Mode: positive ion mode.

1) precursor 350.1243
	350.1240 [100] = C17H20NO7+ (precursor)
	332.1141 [11] = C17H18NO6+
	305.1257 [17]
	304.1181 [78] = C16H18NO5+
	290.1033 [8] = C15H16NO5+
	286.1058 [13]
	272.0944 [10] = C15H14NO4+
	245.0874 [7]
	244.0975 [20] = C14H14NO3+
	207.0270 [8]
	168.0689 [9]
	152.0679 [11]
	151.0629 [34]
	150.0574 [33] = C8H8NO2+
	149.0139 [11]
	135.0448 [8] = C8H7O2+
	134.0613 [7] = C8H8NO+
	133.0521 [7]
	124.0773 [24] = C7H10NO+
	122.0622 [15] = C7H8NO+
	106.0678 [9]
	82.0658 [8] = C5H8N+
Annotation: Tentative composition C17H20NO7+. (p = 0.69). RT = 156 s

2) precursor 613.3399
	613.3394 [100] = C26H54NaO14+ (precursor)
	526.9926 [2]
	415.0764 [2]
	403.0953 [2]
	332.0999 [3]
	319.0648 [2]
	141.0571 [2] = C7H9O3+
Annotation: Likely HO-PEG13-OH, OCCOCCOCCOCCOCCOCCOCCOCCOCCOCCOCCOCCOCCO (C26H54O14, [M+Na]+). Another ion of the same compound would help confirm this. (p = 0.74). RT = 208 s

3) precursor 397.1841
	397.1858 [43] = C18H30NaO8+ (precursor)
	395.2570 [45]
	395.2049 [40]
	311.1493 [39]
	267.1237 [57]
	237.1069 [99]
	209.0809 [100]
	203.0212 [37] = C7H7O7+
	161.0971 [38] = C11H13O+
	153.0536 [39] = C6H10NaO3+
	137.0959 [64]
	133.1020 [59] = C10H13+
	123.0795 [53] = C6H12NaO+
	123.0438 [79]
	107.0832 [41]
Annotation: Tentative composition C18H30NaO8+. The call may need more than this one scan. (p = 0.63). RT = 451 s

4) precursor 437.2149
	437.2139 [41]
	435.2378 [28]
	435.2099 [20]
	381.1889 [22] = C18H30NaO7+
	295.1523 [25] = C14H24NaO5+
	267.1202 [43] = C12H20NaO5+
	265.1060 [34] = C12H18NaO5+
	251.1258 [35] = C12H20NaO4+
	251.0894 [19] = C11H16NaO5+
	249.1100 [18] = C12H18NaO4+
	237.1103 [100]
	235.1317 [27] = C12H20NaO3+
	235.0921 [18]
	221.1189 [23] = C13H17O3+
	209.0784 [23] = C9H14NaO4+
	207.1006 [19] = C10H16NaO3+
	205.0813 [26]
	195.0976 [23]
	193.0830 [31]
	181.0846 [24] = C8H14NaO3+
	179.0694 [28]
	123.0427 [53]
Annotation: Ion C21H34NaO8+, likely [M+Na]+ of C21H34O8; structure open. A better scan would help confirm this. (p = 0.76). RT = 634 s

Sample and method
Sample origin: Ceratotherium simum simum
Acquired on: maXis
Study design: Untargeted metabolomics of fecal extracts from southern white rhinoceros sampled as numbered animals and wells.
Run details: material: feces; extract: methanol; method: C18 RP-UHPLC, positive mode, Bruker maXis Impact
Title: SD Zoo - TheWilds - Maxis
Keywords: Rhino, fecal
